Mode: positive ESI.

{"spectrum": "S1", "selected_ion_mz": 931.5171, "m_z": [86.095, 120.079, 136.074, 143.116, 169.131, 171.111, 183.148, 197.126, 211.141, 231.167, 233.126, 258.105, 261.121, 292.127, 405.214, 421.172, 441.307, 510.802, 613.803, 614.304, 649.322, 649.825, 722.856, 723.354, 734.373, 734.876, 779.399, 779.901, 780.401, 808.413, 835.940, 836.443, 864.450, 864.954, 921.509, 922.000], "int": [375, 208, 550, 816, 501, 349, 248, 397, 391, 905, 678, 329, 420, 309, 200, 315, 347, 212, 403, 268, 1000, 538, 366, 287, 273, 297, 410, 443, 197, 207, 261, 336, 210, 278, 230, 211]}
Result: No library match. No confident formula. Fragments with one fitting formula: 86.095 C5H12N+. RT = 5.3 min

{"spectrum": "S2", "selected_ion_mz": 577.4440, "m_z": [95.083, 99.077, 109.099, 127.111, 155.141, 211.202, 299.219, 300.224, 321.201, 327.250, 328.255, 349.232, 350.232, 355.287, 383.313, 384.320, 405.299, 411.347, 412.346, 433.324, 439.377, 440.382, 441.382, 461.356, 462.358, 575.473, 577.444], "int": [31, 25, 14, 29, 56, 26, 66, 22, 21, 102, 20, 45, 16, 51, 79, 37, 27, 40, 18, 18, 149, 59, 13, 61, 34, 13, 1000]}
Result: Tentative composition C33H62NaO6+. RT = 11.7 min.
Peak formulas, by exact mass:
m/z 127.111 C8H15O+
m/z 155.141 C10H19O+
m/z 211.202 C14H27O+
m/z 321.201 C17H30NaO4+
m/z 349.232 C19H34NaO4+
m/z 411.347 C25H47O4+ (C8H15NaO2 lost)
m/z 433.324 C25H46NaO4+ (C8H16O2 lost)
m/z 439.377 C27H51O4+ (C6H11NaO2 lost)
m/z 461.356 C27H50NaO4+ (C6H12O2 lost)
m/z 577.444 C33H62NaO6+ precursor

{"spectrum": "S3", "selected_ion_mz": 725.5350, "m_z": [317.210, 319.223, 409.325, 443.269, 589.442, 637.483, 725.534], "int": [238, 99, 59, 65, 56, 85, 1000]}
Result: Tentative composition C43H74NaO7+. This scan alone may not settle the call. RT = 11.5 min.
Peak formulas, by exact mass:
m/z 317.210 C20H29O3+

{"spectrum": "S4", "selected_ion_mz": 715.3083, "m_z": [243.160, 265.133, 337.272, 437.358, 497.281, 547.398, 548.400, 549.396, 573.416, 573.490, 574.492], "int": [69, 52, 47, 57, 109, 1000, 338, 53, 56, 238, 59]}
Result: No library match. No confident formula. RT = 10.9 min

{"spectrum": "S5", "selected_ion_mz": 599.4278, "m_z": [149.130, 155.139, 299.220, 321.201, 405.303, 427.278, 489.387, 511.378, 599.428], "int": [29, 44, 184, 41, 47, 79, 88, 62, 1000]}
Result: Tentative composition C35H60NaO6+. RT = 11.0 min.
Peak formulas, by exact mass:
m/z 427.278 C25H40NaO4+ (C10H20O2 lost)
m/z 511.378 C33H51O4+ (C2H9NaO2 lost)
m/z 599.428 C35H60NaO6+ precursor

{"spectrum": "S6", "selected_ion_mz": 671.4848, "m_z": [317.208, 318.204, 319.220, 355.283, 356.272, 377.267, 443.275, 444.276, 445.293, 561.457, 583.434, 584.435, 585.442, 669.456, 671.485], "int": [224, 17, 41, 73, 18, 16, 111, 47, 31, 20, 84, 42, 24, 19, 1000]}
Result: Tentative composition C39H68NaO7+. RT = 11.0 min.
Peak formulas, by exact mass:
m/z 355.283 C21H39O4+
m/z 443.275 C25H40NaO5+
m/z 561.457 C37H62NaO2+ (C2H6O5 lost)
m/z 583.434 C37H59O5+ (C2H9NaO2 lost)
m/z 671.485 C39H68NaO7+ precursor

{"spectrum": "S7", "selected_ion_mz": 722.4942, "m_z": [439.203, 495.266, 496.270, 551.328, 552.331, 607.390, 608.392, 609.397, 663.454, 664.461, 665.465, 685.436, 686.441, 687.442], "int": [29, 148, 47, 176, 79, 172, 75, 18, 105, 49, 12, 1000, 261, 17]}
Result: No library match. Candidate ion formulas, none certain: C37H73NO10P+, score 0.13. RT = 11.8 min

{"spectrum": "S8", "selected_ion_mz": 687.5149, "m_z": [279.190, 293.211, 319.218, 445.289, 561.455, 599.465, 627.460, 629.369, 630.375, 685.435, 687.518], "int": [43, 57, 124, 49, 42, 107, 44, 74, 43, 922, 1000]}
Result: Tentative composition C40H72NaO7+. This scan alone may not settle the call. RT = 11.4 min

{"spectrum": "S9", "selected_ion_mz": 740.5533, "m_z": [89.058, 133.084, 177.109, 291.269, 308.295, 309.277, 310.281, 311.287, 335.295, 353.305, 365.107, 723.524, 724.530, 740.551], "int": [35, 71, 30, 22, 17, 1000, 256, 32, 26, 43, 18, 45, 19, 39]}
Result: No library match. No confident formula. RT = 8.9 min

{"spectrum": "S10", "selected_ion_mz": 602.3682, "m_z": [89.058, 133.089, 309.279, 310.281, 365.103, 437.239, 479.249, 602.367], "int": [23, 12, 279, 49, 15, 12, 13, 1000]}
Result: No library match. Candidate ion formulas, none certain: C34H52NO8+, score 0.11. Fragments with one fitting formula: 89.058 C4H9O2+. RT = 8.7 min

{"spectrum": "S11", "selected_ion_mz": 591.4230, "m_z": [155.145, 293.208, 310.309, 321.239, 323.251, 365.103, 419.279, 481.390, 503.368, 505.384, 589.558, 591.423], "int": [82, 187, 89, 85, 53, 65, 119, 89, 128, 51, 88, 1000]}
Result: Tentative composition C33H60NaO7+. This scan alone may not settle the call. RT = 10.3 min

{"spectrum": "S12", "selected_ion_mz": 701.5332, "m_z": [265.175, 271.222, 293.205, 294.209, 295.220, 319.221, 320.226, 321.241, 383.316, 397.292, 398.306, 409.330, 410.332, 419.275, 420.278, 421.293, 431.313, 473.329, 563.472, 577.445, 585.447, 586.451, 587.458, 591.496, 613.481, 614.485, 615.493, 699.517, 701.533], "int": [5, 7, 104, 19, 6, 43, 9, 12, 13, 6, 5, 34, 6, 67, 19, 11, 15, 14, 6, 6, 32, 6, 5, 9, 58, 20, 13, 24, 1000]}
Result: Tentative composition C41H74NaO7+. RT = 11.7 min.
Peak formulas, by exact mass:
m/z 271.222 C16H31O3+
m/z 295.220 C16H32NaO3+
m/z 321.241 C20H33O3+
m/z 383.316 C23H43O4+
m/z 409.330 C25H45O4+
m/z 577.445 C35H61O6+ (C6H13NaO lost)
m/z 585.447 C35H62NaO5+ (C6H12O2 lost)
m/z 701.533 C41H74NaO7+ precursor

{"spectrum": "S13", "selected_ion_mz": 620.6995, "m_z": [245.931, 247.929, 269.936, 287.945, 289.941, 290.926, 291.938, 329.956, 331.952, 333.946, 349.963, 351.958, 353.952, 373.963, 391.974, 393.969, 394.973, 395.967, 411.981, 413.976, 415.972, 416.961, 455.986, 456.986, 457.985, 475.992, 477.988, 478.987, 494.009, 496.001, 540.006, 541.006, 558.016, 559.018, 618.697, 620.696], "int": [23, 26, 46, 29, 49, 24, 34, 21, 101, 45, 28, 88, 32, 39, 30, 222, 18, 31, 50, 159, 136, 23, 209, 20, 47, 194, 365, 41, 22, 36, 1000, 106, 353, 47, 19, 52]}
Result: Likely inorganic or metal-containing ion. RT = 8.1 min

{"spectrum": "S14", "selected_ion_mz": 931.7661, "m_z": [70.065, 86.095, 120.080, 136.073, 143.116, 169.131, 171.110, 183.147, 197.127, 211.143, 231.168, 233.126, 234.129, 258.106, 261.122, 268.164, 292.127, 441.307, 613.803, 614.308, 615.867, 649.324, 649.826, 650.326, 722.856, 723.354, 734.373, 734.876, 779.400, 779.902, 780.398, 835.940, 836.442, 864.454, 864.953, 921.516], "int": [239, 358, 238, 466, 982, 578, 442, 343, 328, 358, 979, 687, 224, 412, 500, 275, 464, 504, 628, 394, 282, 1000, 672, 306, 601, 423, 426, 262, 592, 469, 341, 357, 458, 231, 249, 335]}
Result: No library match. No confident formula. Fragments with one fitting formula: 86.095 C5H12N+, 70.065 C4H8N+. RT = 5.3 min

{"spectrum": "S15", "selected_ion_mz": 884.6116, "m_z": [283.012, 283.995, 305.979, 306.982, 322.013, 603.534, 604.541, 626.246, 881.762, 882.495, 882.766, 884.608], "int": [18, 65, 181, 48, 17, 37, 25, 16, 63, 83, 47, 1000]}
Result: A weak lead: Hex2Cer 34:1;O2, C46H87NO13, [M+Na]+. This ion alone may not settle the call. RT = 10.1 min.
Peak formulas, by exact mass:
m/z 603.534 C39H71O4+
m/z 604.541 C35H74NO6+
m/z 884.608 C46H87NNaO13+ precursor

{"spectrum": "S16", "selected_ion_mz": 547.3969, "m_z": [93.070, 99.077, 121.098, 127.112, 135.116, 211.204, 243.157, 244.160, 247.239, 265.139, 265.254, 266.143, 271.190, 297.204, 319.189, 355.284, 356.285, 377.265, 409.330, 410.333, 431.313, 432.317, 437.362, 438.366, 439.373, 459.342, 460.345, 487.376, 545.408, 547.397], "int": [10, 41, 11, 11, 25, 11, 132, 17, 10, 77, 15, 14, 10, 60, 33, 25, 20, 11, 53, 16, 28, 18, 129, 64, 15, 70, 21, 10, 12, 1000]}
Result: Tentative composition C31H56NaO6+. RT = 10.9 min.
Peak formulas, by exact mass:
m/z 93.070 C7H9+
m/z 127.112 C8H15O+
m/z 135.116 C10H15+
m/z 211.204 C14H27O+
m/z 271.190 C15H27O4+
m/z 297.204 C17H29O4+
m/z 355.284 C21H39O4+ (C10H17NaO2 lost)
m/z 409.330 C25H45O4+ (C6H11NaO2 lost)
m/z 431.313 C25H44NaO4+ (C6H12O2 lost)
m/z 437.362 C27H49O4+ (C4H7NaO2 lost)
m/z 547.397 C31H56NaO6+ precursor

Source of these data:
Source given for the study: food metagenome
MS platform: maXis
Material: Milk 2% Reduced Fat
Method: dilution 1x
Project: GFOP - subsets - Qemistree
Keywords: food, global foodomics
Repository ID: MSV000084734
